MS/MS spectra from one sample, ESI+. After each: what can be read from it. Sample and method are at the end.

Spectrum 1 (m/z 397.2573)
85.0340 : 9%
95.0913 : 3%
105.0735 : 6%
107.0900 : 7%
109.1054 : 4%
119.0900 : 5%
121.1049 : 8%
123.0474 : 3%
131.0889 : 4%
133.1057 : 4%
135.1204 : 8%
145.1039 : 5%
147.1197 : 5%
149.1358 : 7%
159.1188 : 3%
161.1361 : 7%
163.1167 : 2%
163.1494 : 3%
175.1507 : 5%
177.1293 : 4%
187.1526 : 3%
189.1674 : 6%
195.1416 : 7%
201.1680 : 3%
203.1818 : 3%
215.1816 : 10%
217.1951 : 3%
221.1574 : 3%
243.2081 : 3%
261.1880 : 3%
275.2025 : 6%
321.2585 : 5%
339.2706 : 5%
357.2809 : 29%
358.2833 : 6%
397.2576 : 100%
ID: Precursor loses C6H12O6 to 217.1951. No confident formula. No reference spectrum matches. It comes off at 371 s.

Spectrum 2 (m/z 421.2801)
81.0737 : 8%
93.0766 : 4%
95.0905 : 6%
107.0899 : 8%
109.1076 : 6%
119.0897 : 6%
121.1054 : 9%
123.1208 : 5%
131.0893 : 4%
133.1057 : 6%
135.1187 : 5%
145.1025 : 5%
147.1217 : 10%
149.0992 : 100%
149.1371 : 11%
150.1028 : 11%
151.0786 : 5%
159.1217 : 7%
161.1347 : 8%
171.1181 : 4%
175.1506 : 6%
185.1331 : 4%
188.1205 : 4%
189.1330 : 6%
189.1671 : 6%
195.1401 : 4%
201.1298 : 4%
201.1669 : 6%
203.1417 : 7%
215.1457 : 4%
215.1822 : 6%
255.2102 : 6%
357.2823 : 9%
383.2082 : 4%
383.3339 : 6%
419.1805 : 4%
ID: No confident formula. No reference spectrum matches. It comes off at 372 s.

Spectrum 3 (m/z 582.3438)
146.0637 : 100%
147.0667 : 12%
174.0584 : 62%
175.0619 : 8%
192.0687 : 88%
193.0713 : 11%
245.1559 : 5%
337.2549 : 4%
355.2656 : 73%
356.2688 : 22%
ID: Ion formula C34H48NO7+; adduct and structure open. This scan alone may not settle the call. It comes off at 377 s.

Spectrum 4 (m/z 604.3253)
146.0638 : 7%
174.0588 : 4%
192.0687 : 10% [C10H10NO3+]
214.0502 : 100% [C10H9NNaO3+]
215.0529 : 13%
266.0374 : 3%
355.2639 : 10%
356.2689 : 4%
413.2680 : 38% [C24H38NaO4+ (C10H9NO3 lost)]
414.2726 : 11%
421.0708 : 3%
431.2801 : 3%
604.3261 : 88% [C34H47NNaO7+ (precursor)]
ID: Tentative composition C34H47NNaO7+. Confidence 0.64. It comes off at 377 s.
Structure candidates for C34H47NO7 [M+Na]+, most likely first: CC(CCC(=O)O)C1CCC2C3C(O)CC4CC(OC(=O)CC5C(=O)Nc6ccccc65)CCC4(C)C3CC(O)C12C (in silico) (23%); none of these (77%)

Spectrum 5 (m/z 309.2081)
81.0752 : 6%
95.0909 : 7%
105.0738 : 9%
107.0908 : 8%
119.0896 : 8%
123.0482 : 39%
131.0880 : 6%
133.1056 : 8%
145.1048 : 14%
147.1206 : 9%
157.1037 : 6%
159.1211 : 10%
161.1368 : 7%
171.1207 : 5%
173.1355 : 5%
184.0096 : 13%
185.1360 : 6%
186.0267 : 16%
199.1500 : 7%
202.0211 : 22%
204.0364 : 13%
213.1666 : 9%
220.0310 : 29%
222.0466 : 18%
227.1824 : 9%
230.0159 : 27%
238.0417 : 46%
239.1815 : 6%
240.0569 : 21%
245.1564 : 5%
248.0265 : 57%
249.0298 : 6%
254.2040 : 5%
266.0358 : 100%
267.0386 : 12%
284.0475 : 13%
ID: No confident formula. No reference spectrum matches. It comes off at 378 s.

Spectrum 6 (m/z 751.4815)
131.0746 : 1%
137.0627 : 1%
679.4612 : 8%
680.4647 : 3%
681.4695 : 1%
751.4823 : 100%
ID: Tentative composition C36H72NaO14+. Another ion of the same compound would help confirm this. It comes off at 380 s.

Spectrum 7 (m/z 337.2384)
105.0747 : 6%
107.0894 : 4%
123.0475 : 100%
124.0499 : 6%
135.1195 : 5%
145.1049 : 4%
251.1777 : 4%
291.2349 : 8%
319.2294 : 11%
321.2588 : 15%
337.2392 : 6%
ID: Tentative composition C20H33O4+. This scan alone may not settle the call. Much of the strong signal is not assigned to this ion. It comes off at 382 s.

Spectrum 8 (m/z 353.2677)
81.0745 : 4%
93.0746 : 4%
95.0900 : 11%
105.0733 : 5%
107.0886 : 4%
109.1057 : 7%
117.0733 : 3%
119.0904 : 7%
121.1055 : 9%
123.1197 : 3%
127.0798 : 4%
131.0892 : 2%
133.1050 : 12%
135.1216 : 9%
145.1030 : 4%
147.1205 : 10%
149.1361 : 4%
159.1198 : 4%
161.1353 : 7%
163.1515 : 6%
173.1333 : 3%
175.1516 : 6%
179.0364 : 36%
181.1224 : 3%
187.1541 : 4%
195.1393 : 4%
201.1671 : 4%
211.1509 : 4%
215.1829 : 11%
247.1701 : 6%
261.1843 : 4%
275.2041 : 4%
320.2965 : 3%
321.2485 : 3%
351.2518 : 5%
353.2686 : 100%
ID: No confident formula. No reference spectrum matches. It comes off at 383 s.

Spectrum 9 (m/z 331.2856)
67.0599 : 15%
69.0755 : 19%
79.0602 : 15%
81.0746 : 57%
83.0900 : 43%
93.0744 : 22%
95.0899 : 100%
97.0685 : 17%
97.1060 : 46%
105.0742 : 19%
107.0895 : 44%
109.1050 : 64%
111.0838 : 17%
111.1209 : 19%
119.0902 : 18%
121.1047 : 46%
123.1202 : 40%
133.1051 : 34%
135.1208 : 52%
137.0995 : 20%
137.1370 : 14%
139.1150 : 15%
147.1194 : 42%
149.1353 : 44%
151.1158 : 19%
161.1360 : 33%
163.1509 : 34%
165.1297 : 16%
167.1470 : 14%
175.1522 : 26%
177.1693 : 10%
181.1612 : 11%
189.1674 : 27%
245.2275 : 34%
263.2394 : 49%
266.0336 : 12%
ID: Ion formula C19H39O4+; adduct and structure open. Much of the strong signal is not assigned to this ion. It comes off at 384 s.

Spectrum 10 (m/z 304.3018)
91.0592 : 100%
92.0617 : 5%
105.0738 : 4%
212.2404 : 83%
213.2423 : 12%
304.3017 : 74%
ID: Ion formula C21H38N+; adduct and structure open. This scan alone may not settle the call. It comes off at 388 s.

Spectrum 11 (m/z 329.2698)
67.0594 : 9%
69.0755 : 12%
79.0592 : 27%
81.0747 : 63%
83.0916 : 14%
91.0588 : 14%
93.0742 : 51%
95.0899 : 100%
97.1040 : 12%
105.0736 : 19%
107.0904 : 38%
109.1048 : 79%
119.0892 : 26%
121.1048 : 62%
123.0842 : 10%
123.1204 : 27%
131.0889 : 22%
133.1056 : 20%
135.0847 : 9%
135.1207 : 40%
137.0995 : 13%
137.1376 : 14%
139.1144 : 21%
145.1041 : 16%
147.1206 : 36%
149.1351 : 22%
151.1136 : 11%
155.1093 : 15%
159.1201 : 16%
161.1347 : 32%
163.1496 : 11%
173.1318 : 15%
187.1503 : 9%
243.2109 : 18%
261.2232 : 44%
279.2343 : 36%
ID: Ion formula C19H37O4+; adduct and structure open. Much of the strong signal is not assigned to this ion. It comes off at 395 s.

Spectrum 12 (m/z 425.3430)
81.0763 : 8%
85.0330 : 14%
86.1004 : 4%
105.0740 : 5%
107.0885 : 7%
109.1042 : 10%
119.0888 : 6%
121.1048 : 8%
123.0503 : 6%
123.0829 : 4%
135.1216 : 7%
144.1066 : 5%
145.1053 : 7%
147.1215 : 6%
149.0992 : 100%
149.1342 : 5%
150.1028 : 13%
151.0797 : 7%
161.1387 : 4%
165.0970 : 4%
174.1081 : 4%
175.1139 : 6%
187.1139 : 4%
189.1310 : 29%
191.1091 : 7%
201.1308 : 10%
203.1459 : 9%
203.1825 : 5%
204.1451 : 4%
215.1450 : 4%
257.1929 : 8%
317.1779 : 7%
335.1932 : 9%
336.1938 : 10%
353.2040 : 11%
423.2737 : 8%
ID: Tentative composition C29H45O2+. Much of the strong signal is not assigned to this ion. It comes off at 402 s.

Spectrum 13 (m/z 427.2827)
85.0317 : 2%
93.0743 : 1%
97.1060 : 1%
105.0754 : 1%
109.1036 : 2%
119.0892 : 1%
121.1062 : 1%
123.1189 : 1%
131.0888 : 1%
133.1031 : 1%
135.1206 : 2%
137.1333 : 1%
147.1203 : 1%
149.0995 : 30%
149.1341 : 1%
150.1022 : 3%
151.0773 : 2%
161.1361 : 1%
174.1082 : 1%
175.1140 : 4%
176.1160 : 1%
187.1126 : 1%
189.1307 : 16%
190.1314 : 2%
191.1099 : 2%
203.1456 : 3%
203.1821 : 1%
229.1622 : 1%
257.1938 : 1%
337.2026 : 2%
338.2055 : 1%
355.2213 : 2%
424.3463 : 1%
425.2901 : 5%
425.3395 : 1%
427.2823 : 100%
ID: Tentative composition C25H40NaO4+. Another ion of the same compound would help confirm this. It comes off at 405 s.

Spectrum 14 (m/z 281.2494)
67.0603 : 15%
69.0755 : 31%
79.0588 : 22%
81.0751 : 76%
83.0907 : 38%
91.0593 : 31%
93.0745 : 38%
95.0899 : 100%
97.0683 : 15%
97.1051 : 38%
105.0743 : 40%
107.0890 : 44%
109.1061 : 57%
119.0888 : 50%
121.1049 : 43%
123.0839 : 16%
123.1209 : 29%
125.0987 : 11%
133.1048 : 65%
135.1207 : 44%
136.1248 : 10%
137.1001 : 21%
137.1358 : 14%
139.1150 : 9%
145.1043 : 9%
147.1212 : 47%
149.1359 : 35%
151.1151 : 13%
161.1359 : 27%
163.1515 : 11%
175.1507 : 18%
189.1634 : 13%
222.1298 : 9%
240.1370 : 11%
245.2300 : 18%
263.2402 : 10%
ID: Ion formula C18H33O2+; adduct and structure open. Much of the strong signal is not assigned to this ion. It comes off at 406 s.

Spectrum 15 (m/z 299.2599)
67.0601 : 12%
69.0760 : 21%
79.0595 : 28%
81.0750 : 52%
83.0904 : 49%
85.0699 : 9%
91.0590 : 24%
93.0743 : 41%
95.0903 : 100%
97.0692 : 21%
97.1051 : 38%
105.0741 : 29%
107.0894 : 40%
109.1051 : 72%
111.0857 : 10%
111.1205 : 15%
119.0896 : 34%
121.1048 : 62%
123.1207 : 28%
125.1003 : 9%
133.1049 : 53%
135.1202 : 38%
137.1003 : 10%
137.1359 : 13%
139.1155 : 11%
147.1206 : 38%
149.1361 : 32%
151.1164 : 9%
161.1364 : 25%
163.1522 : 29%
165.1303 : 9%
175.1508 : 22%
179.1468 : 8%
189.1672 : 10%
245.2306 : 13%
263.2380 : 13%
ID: Ion formula C18H35O3+; adduct and structure open. This scan alone may not settle the call. Much of the strong signal is not assigned to this ion. It comes off at 407 s.

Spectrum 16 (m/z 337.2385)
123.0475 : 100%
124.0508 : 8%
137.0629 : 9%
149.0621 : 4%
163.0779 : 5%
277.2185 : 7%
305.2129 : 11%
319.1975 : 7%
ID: Tentative composition C20H33O4+. Much of the strong signal is not assigned to this ion. It comes off at 413 s.

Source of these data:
Organism: Mus musculus
Acquired on: impact
Sample metadata: infection phase: post; material: feces; time: day 28 post-infection; latitude and longitude as deposited: 32.84 N, 117.26 W; treatment: Trypanosoma cruzi infection (CL+Luc); method: LC-MS C18 positive ESI, maXis Impact; health: Chagas disease (infected); extract: 50% methanol
